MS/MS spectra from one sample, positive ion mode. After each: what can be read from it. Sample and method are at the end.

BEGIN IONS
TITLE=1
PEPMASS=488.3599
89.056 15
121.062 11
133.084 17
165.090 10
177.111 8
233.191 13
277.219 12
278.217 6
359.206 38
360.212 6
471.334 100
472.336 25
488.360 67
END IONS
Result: [M+NH4]+ of C26H46O7, probably CC(C)(C)CC(C)(C)c1ccc(OCCOCCOCCOCCOCCOCCO)cc1. RT 454 s.
Structure candidates for C26H46O7 [M+NH4]+, most likely first: CC(C)(C)CC(C)(C)c1ccc(OCCOCCOCCOCCOCCOCCO)cc1 0.76 | other 0.24
Peak formulas, by exact mass: m/z 165.090 C10H13O2+ | m/z 233.191 C16H25O+ | m/z 359.206 C18H31O7+ | m/z 471.334 C26H47O7+ (NH3 lost) | m/z 488.360 C26H50NO7+ (precursor)

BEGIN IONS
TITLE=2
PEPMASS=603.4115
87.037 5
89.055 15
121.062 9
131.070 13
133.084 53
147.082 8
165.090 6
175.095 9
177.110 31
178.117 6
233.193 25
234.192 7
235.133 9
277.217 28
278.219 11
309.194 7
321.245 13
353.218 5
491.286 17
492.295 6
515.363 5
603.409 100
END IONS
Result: Ion formula C32H59O10+; adduct and structure open. A better scan would help confirm this. RT 454 s.

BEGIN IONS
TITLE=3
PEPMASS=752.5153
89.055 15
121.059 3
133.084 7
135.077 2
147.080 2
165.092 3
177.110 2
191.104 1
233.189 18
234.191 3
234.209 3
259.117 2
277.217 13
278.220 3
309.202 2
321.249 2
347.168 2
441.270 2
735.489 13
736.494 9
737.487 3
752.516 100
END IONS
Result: Best ion formula, uncertain: C38H74NO13+. RT 457 s.
Structure candidates for C38H70O13 [M+NH4]+, most likely first: CCCCCCCCc1ccc(OCCOCCOCCOCCOCCOCCOCCOCCOCCOCCOCCOCCO)cc1 0.14 | CC(C)(C)CC(C)(C)c1ccc(OCCOCCOCCOCCOCCOCCOCCOCCOCCOCCOCCOCCO)cc1 0.07 | CC(C)(C)c1ccc(OCCOCCOCCOCCOCCOCCOCCOCCOCCOCCOCCOCCO)c(C(C)(C)C)c1 0.05 | other 0.74
Peak formulas, by exact mass: m/z 133.084 C6H13O3+ | m/z 147.080 C10H11O+ | m/z 177.110 C8H17O4+ | m/z 191.104 C12H15O2+ | m/z 233.189 C16H25O+ | m/z 259.117 C12H19O6+ | m/z 277.217 C18H29O2+ | m/z 309.202 C18H29O4+ | m/z 347.168 C16H27O8+ | m/z 441.270 C20H41O10+ | m/z 735.489 C38H71O13+ (NH3 lost) | m/z 752.516 C38H74NO13+ (precursor)

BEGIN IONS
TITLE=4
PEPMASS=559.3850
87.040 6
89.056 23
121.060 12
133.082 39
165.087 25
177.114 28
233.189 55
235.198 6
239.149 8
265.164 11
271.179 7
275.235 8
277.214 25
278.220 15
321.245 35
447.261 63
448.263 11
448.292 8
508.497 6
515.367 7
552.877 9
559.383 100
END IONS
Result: Best ion formula, uncertain: C30H55O9+. RT 458 s.

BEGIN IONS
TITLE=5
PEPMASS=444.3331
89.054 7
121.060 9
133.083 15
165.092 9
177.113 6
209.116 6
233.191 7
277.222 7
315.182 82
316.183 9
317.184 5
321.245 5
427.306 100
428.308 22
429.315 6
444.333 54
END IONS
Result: [M+NH4]+ of C24H42O6, probably CC(C)(C)CC(C)(C)c1ccc(OCCOCCOCCOCCOCCO)cc1. RT 458 s.
Structure candidates for C24H42O6 [M+NH4]+, most likely first: CC(C)(C)CC(C)(C)c1ccc(OCCOCCOCCOCCOCCO)cc1 0.74 | CCCCCC(C)(C)c1ccc(OCCOCCOCCOCCOCCO)cc1 0.05 | other 0.21
Peak formulas, by exact mass: m/z 165.092 C10H13O2+ | m/z 209.116 C12H17O3+ | m/z 233.191 C16H25O+ | m/z 315.182 C16H27O6+ | m/z 427.306 C24H43O6+ (NH3 lost) | m/z 444.333 C24H46NO6+ (precursor)

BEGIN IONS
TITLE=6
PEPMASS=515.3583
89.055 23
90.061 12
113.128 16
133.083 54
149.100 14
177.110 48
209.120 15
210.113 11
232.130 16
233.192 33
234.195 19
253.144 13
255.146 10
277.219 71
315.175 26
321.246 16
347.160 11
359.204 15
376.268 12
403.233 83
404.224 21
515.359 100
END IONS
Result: Best ion formula, uncertain: C28H51O8+. A better scan would help confirm this. RT 459 s.

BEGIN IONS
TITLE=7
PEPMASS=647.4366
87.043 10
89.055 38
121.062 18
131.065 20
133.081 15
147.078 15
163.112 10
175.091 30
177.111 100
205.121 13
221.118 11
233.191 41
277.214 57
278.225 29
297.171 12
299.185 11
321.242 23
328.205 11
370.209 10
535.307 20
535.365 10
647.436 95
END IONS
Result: Best ion formula, uncertain: C34H63O11+. RT 459 s.
Structure candidates for C34H62O11 [M+H]+, most likely first: CC(C)(C)c1ccc(OCCOCCOCCOCCOCCOCCOCCOCCOCCOCCO)c(C(C)(C)C)c1 0.21 | Oxtoxynol-10, CC(C)(C)CC(C)(C)c1ccc(OCCOCCOCCOCCOCCOCCOCCOCCOCCOCCO)cc1 0.15 | CCCCCCCCc1ccc(C(O)COCCOCCOCCOCCOCCOCCOCCOCCOCCO)cc1 0.06 | CCCCCCCCc1ccc(OCCOCCOCCOCCOCCOCCOCCOCCOCCOCCO)cc1 0.04 | other 0.54
Peak formulas, by exact mass: m/z 87.043 C4H7O2+ | m/z 163.112 C11H15O+ | m/z 177.111 C8H17O4+ | m/z 205.121 C13H17O2+ | m/z 221.118 C13H17O3+ | m/z 233.191 C16H25O+ | m/z 277.214 C18H29O2+ | m/z 297.171 C16H25O5+ | m/z 299.185 C16H27O5+ | m/z 321.242 C20H33O3+ | m/z 535.307 C26H47O11+ | m/z 535.365 C31H51O7+ | m/z 647.436 C34H63O11+ (precursor)

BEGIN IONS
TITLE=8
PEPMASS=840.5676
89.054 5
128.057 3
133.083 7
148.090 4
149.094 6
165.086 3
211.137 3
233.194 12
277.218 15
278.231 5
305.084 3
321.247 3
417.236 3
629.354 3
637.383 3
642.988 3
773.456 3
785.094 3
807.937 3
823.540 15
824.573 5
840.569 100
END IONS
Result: Ion formula C42H82NO15+; adduct and structure open. A better scan would help confirm this. RT 462 s.

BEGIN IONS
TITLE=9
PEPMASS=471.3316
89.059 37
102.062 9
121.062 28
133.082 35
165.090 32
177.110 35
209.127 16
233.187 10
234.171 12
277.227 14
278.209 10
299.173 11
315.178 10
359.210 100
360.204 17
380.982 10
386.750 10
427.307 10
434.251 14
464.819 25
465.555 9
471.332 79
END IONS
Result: Best ion formula, uncertain: C26H47O7+. Much of the strong signal is not assigned to this ion. RT 466 s.

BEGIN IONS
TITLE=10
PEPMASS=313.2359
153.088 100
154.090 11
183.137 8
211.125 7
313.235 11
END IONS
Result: [M+Na]+ of C16H34O4; best candidate, uncertain: Luperox 101, CC(C)(C)OOC(C)(C)CCC(C)(C)OOC(C)(C)C. Another ion of the same compound would help confirm this. RT 469 s.
Peak formulas, by exact mass: m/z 153.088 C7H14NaO2+ | m/z 313.235 C16H34NaO4+ (precursor)

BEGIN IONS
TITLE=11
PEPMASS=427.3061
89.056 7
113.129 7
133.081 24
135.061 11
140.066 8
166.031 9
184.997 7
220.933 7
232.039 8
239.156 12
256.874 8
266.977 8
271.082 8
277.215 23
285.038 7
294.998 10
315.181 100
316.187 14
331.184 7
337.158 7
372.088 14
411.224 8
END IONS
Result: [M+H]+ of C24H42O6; best candidate, uncertain: CC(C)(C)CC(C)(C)c1ccc(OCCOCCOCCOCCOCCO)cc1. Likely class: Benzene and substituted derivatives. A better scan would help confirm this. RT 470 s.
Structure candidates for C24H42O6 [M+H]+, most likely first: CC(C)(C)CC(C)(C)c1ccc(OCCOCCOCCOCCOCCO)cc1 0.68 | other 0.32
Peak formulas, by exact mass: m/z 277.215 C18H29O2+ | m/z 315.181 C16H27O6+

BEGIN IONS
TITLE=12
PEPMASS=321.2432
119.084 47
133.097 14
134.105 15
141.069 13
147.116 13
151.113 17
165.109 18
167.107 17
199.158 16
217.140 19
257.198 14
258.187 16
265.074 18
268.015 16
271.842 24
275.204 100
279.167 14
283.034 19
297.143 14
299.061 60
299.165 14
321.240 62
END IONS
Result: Ion formula C20H33O3+; adduct and structure open. A better scan would help confirm this. Much of the strong signal is not assigned to this ion. RT 471 s.

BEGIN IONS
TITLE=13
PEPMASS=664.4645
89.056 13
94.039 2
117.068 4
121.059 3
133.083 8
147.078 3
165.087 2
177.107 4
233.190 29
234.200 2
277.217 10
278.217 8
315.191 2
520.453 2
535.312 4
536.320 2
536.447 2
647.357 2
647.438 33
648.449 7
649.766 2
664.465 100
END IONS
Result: Best ion formula, uncertain: C34H66NO11+. Another ion of the same compound would help confirm this. RT 484 s.
Peak formulas, by exact mass: m/z 147.078 C10H11O+ | m/z 233.190 C16H25O+ | m/z 277.217 C18H29O2+ | m/z 520.453 C29H62NO6+ | m/z 535.312 C26H47O11+ | m/z 536.447 C29H62NO7+ | m/z 647.438 C34H63O11+ (NH3 lost) | m/z 664.465 C34H66NO11+ (precursor)

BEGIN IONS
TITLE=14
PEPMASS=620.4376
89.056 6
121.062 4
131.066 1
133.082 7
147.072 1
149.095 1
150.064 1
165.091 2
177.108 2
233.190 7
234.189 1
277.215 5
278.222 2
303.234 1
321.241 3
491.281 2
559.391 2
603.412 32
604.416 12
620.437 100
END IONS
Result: [M+NH4]+ of C32H58O10; best candidate, uncertain: Igepal CA, CC(C)(C)CC(C)(C)c1ccc(OCCOCCOCCOCCOCCOCCOCCOCCOCCO)cc1. RT 485 s.
Structure candidates for C32H58O10 [M+NH4]+, most likely first: Igepal CA, CC(C)(C)CC(C)(C)c1ccc(OCCOCCOCCOCCOCCOCCOCCOCCOCCO)cc1 0.57 | CCCCCCCCc1ccc(OCCOCCOCCOCCOCCOCCOCCOCCOCCO)cc1 0.13 | other 0.30
Peak formulas, by exact mass: m/z 149.095 C10H13O+ | m/z 165.091 C10H13O2+ | m/z 233.190 C16H25O+ | m/z 277.215 C18H29O2+ | m/z 321.241 C20H33O3+ | m/z 491.281 C24H43O10+ | m/z 603.412 C32H59O10+ (NH3 lost) | m/z 620.437 C32H62NO10+ (precursor)

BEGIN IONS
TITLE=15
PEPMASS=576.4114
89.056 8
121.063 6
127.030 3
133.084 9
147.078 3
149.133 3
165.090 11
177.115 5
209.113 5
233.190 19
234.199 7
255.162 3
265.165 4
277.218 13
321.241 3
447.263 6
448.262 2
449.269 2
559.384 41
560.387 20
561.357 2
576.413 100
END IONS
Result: [M+NH4]+ of C30H54O9, probably Anapoe-X-114, CC(C)(C)CC(C)(C)c1ccc(OCCOCCOCCOCCOCCOCCOCCOCCO)cc1. RT 485 s.
Structure candidates for C30H54O9 [M+NH4]+, most likely first: Anapoe-X-114, CC(C)(C)CC(C)(C)c1ccc(OCCOCCOCCOCCOCCOCCOCCOCCO)cc1 0.73 | CCCCCCCCc1ccc(OCCOCCOCCOCCOCCOCCOCCOCCO)cc1 0.04 | other 0.23
Peak formulas, by exact mass: m/z 121.063 C8H9O+ | m/z 133.084 C6H13O3+ | m/z 149.133 C11H17+ | m/z 165.090 C10H13O2+ | m/z 233.190 C16H25O+ | m/z 265.165 C12H25O6+ | m/z 277.218 C18H29O2+ | m/z 449.269 C22H41O9+ | m/z 559.384 C30H55O9+ (NH3 lost) | m/z 576.413 C30H58NO9+ (precursor)

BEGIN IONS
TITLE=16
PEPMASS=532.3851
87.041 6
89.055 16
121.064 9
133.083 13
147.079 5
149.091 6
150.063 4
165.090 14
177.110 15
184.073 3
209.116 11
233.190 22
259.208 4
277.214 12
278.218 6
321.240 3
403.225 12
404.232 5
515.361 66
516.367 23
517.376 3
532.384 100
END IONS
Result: [M+NH4]+ of C28H50O8, probably CC(C)(C)CC(C)(C)c1ccc(OCCOCCOCCOCCOCCOCCOCCO)cc1. RT 485 s.
Structure candidates for C28H50O8 [M+NH4]+, most likely first: CC(C)(C)CC(C)(C)c1ccc(OCCOCCOCCOCCOCCOCCOCCO)cc1 0.74 | CCCCCC(C)(C)c1ccc(OCCOCCOCCOCCOCCOCCOCCO)cc1 0.04 | other 0.22
Peak formulas, by exact mass: m/z 121.064 C8H9O+ | m/z 147.079 C10H11O+ | m/z 165.090 C10H13O2+ | m/z 184.073 C12H10NO+ | m/z 209.116 C12H17O3+ | m/z 233.190 C16H25O+ | m/z 277.214 C18H29O2+ | m/z 515.361 C28H51O8+ (NH3 lost) | m/z 532.384 C28H54NO8+ (precursor)

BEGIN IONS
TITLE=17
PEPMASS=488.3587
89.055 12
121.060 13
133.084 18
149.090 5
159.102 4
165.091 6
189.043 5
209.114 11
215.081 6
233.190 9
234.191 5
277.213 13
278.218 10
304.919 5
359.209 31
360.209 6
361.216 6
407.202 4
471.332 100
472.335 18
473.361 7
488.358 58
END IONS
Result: Ion C26H50NO7+, likely [M+NH4]+ of C26H46O7; structure open. A better scan would help confirm this. RT 485 s.
Structure candidates for C26H46O7 [M+NH4]+, most likely first: CC(C)(C)CC(C)(C)c1ccc(OCCOCCOCCOCCOCCOCCO)cc1 0.47 | other 0.53
Peak formulas, by exact mass: m/z 159.102 C8H15O3+ | m/z 165.091 C10H13O2+ | m/z 233.190 C16H25O+ | m/z 471.332 C26H47O7+ (NH3 lost) | m/z 488.358 C26H50NO7+ (precursor)

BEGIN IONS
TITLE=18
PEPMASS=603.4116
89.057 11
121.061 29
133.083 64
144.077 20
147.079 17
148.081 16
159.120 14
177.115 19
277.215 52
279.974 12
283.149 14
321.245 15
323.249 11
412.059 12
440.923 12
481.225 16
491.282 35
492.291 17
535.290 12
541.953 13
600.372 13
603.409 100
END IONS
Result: Best ion formula, uncertain: C32H59O10+. A better scan would help confirm this. Much of the strong signal is not assigned to this ion. RT 486 s.

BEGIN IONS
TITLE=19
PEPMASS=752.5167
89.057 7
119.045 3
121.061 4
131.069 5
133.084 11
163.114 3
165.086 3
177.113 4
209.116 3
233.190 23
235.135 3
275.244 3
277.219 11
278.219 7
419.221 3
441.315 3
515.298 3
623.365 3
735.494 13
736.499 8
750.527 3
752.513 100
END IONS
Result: Ion formula C38H74NO13+; adduct and structure open. A better scan would help confirm this. RT 487 s.

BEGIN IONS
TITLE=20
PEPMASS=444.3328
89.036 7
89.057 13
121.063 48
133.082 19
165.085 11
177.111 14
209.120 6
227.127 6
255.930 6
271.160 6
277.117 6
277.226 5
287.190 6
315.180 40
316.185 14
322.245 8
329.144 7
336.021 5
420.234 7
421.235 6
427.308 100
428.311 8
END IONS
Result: [M+NH4]+ of C24H42O6, probably CC(C)(C)CC(C)(C)c1ccc(OCCOCCOCCOCCOCCO)cc1. A better scan would help confirm this. RT 490 s.
Structure candidates for C24H42O6 [M+NH4]+, most likely first: CC(C)(C)CC(C)(C)c1ccc(OCCOCCOCCOCCOCCO)cc1 0.72 | other 0.28
Peak formulas, by exact mass: m/z 227.127 C12H19O4+ | m/z 315.180 C16H27O6+ | m/z 427.308 C24H43O6+ (NH3 lost)

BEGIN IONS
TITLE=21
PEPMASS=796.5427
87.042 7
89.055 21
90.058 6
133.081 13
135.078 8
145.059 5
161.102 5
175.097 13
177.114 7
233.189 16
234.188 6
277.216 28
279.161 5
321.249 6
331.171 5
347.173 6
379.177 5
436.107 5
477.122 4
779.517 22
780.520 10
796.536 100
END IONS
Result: Best ion formula, uncertain: C40H78NO14+. A better scan would help confirm this. RT 490 s.
Structure candidates for C40H74O14 [M+NH4]+, most likely first: Triton X-100.13, CC(C)(C)CC(C)(C)c1ccc(OCCOCCOCCOCCOCCOCCOCCOCCOCCOCCOCCOCCOCCO)cc1 0.13 | CCCCCCCCc1ccc(OCCOCCOCCOCCOCCOCCOCCOCCOCCOCCOCCOCCOCCO)cc1 0.07 | other 0.80
Peak formulas, by exact mass: m/z 87.042 C4H7O2+ | m/z 175.097 C8H15O4+ | m/z 233.189 C16H25O+ | m/z 277.216 C18H29O2+ | m/z 779.517 C40H75O14+ (NH3 lost) | m/z 796.536 C40H78NO14+ (precursor)

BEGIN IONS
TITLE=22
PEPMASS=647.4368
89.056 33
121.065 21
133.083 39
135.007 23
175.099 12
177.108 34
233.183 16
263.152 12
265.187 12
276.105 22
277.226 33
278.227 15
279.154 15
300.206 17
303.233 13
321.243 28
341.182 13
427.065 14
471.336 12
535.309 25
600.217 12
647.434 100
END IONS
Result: Best ion formula, uncertain: C34H63O11+. A better scan would help confirm this. Much of the strong signal is not assigned to this ion. RT 493 s.

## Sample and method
Species: Citrus sinensis
Mass spectrometer: maXis 4G
Material: leaf
Extract: ethanol (100%)
Dataset: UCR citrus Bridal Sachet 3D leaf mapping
